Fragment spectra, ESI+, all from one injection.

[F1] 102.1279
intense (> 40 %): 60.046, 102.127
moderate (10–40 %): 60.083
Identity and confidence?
Best ion formula, uncertain: C6H16N+. RT = 312 s

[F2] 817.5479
intense (> 40 %): 817.548 [C48H73N4O7+ (precursor)], 564.342 [C33H46N3O5+], 219.173 [C15H23O+]
moderate (10–40 %): 688.393 [C40H54N3O7+], 782.508 [C48H68N3O6+], 632.330 [C36H46N3O7+], 744.454 [C44H62N3O7+], 346.175 [C18H24N3O4+], 217.157
faint (≤ 10 %): 260.163 [C16H22NO2+], 508.277, 576.266, 163.111, 203.142
Which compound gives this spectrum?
Ion C48H73N4O7+, likely [M+NH4]+ of C48H69N3O7; structure open. Class: Benzene and substituted derivatives. RT = 318 s.
Structure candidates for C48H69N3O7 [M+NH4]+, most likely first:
CC(C)(C)c1cc(Cn2c(=O)n(Cc3cc(C(C)(C)C)c(O)c(C(C)(C)C)c3)c(=O)n(C(O)c3cc(C(C)(C)C)c(O)c(C(C)(C)C)c3)c2=O)cc(C(C)(C)C)c1O (in silico), p=0.12
CC(C)(C)c1cc(Cn2c(=O)n(Cc3cc(C(C)(C)C)c(O)c(C(C)(C)C)c3)c(=O)n(Cc3cc(C(C)(C)C)c(O)c(C(C)(C)CO)c3)c2=O)cc(C(C)(C)C)c1O (in silico), p=0.04
not listed, p=0.84

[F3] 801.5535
intense (> 40 %): 801.552 [C48H73N4O6+ (precursor)], 219.174 [C15H23O+]
moderate (10–40 %): 784.527 [C48H70N3O6+]
faint (≤ 10 %): 728.464, 203.142
Identity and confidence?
[M+NH4]+ of C48H69N3O6; best candidate, uncertain: Irganox 3114, CC(C)(C)c1cc(Cn2c(=O)n(Cc3cc(C(C)(C)C)c(O)c(C(C)(C)C)c3)c(=O)n(Cc3cc(C(C)(C)C)c(O)c(C(C)(C)C)c3)c2=O)cc(C(C)(C)C)c1O. RT = 331 s.
Structure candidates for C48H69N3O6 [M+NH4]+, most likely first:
Irganox 3114, CC(C)(C)c1cc(Cn2c(=O)n(Cc3cc(C(C)(C)C)c(O)c(C(C)(C)C)c3)c(=O)n(Cc3cc(C(C)(C)C)c(O)c(C(C)(C)C)c3)c2=O)cc(C(C)(C)C)c1O, p=0.66
not listed, p=0.34

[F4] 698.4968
intense (> 40 %): 681.474 [C42H65O7+], 547.398 [C33H55O6+], 413.328 [C27H43NO2+•]
moderate (10–40 %): 529.385 [C33H53O5+], 119.085 [C9H11+], 518.494 [C34H64NO2+], 264.267 [C18H34N+], 267.272
faint (≤ 10 %): 506.500, 680.578, 282.278 [C18H36NO+], 311.250, 536.508, 600.503, 529.414, 545.381, 310.252, 395.313, 133.064, 135.088, 520.497, 312.261
Which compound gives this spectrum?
Best ion formula, uncertain: C42H68NO7+. RT = 356 s

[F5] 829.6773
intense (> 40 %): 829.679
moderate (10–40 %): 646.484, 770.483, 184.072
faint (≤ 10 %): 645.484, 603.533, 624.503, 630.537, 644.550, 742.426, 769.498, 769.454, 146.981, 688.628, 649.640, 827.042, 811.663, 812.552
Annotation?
Best ion formula, uncertain: C47H94N2O7P+. This scan alone may not settle the call. RT = 364 s

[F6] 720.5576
intense (> 40 %): 720.552 [C39H79NO8P+ (precursor)], 523.471 [C33H63O4+], 313.273 [C19H37O3+]
moderate (10–40 %): 285.242 [C17H33O3+], 184.073 [C5H15NO4P+], 541.481 [C33H65O5+]
faint (≤ 10 %): 703.533, 579.528, 718.253
What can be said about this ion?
Best ion formula, uncertain: C39H79NO8P+. This scan alone may not settle the call. RT = 389 s

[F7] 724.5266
intense (> 40 %): 724.526 [C41H75NO7P+ (precursor)]
moderate (10–40 %): 339.289 [C21H39O3+], 583.507 [C39H67O3+], 337.273 [C21H37O3+], 386.245
faint (≤ 10 %): 388.259 [C20H39NO4P+], 335.257 [C21H35O3+], 390.276, 462.296 [C23H45NO6P+], 706.518 [C41H73NO6P+], 460.279 [C23H43NO6P+], 722.219
Identity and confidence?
A weak lead: PE O-36:5, C41H74NO7P, [M+H]+. RT = 391 s

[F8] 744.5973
intense (> 40 %): 726.586 [C42H80NO8+], 564.535 [C36H70NO3+], 546.523 [C36H68NO2+]
moderate (10–40 %): 744.594 [C42H82NO9+ (precursor)], 264.268 [C18H34N+]
faint (≤ 10 %): 603.525, 534.523 [C35H68NO2+], 582.543 [C36H72NO4+], 548.538 [C36H70NO2+], 252.268, 282.279, 300.289
Which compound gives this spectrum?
A weak lead: HexCer 36:1;O3, C42H81NO9, [M+H]+. RT = 399 s

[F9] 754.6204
intense (> 40 %): 736.607 [C44H82NO7+], 754.615 [C44H84NO8+ (precursor)], 574.555 [C38H72NO2+]
moderate (10–40 %): 262.252 [C18H32N+], 556.543 [C38H70NO+]
faint (≤ 10 %): 592.563 [C38H74NO3+], 280.265, 558.560, 544.542
Best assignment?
A weak lead: HexCer 38:2;O2, C44H83NO8, [M+H]+. RT = 421 s

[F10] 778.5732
intense (> 40 %): 778.574 [C45H81NO7P+ (precursor)]
moderate (10–40 %): 387.289 [C25H39O3+], 392.291, 637.553 [C43H73O3+]
faint (≤ 10 %): 389.304 [C25H41O3+], 510.299 [C27H45NO6P+], 390.276, 760.557, 361.273, 307.298, 294.315, 418.309
What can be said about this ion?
A weak lead: PE O-40:6, C45H80NO7P, [M+H]+. RT = 448 s

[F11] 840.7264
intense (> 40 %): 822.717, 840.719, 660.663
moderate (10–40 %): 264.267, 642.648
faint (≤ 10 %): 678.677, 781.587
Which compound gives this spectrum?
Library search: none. No formula scored well. Mass differences fit H2O to 822.717, C6H12O6 to 660.663. RT = 532 s

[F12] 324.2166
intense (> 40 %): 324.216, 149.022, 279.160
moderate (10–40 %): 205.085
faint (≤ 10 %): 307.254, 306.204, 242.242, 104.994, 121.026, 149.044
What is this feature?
Ion formula C18H30NO4+; adduct and structure open. This scan alone may not settle the call. RT = 575 s

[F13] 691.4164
intense (> 40 %): 413.263 [C24H38NaO4+]
moderate (10–40 %): 691.418 [C40H60NaO8+ (precursor)], 301.139 [C16H22NaO4+]
faint (≤ 10 %): 576.510
Annotation?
Best ion formula, uncertain: C40H60NaO8+. RT = 651 s

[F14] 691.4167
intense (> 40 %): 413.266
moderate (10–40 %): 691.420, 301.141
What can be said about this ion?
Best ion formula, uncertain: C40H60NaO8+. RT = 664 s

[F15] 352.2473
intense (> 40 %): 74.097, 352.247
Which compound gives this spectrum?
Ion formula C20H34NO4+; adduct and structure open. This scan alone may not settle the call. RT = 676 s

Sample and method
Organism: Mus musculus
Treatment: control diet
Strain: C57BL/6
Material: sciatic nerve
Time: 16 weeks of age
Project: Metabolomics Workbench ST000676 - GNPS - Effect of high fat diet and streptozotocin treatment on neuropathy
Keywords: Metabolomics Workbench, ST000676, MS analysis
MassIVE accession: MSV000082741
